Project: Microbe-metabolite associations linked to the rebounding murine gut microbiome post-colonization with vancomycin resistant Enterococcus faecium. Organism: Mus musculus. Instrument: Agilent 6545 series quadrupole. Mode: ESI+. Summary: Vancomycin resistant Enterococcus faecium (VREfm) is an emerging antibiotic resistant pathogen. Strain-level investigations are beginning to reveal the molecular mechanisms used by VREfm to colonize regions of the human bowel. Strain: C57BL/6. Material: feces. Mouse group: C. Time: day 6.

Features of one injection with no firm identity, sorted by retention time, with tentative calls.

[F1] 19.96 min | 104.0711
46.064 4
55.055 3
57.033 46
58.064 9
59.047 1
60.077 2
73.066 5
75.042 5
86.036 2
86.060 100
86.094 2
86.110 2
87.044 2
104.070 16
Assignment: Tentatively 3-aminoisobutanoic acid, CC(CN)C(=O)O or a related isomer (C4H9NO2, [M+H]+). (p = 0.69).
Possible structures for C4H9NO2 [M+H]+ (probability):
- 3-aminoisobutanoic acid, CC(CN)C(=O)O 0.39
- not listed 0.61

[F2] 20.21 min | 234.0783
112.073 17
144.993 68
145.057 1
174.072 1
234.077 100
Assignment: Fragments: 144.993 C3H6NaO3S+, 112.073 C4H11NNaO+. Ion formula probably C7H17NNaO4S+. (p = 0.56).
Possible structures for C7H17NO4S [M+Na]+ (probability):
- C[N+](C)(CCO)CCCS(=O)(=O)[O-] 0.30
- not listed 0.70

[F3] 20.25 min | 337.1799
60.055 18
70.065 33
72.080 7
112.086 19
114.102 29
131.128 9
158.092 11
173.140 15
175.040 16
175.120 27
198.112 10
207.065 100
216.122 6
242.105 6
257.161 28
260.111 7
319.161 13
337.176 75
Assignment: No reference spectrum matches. No confident formula. By mass alone: 173.140 C7H17N4O+, 131.128 C5H15N4+, 114.102 C5H12N3+, 112.086 C5H10N3+, 70.065 C4H8N+.
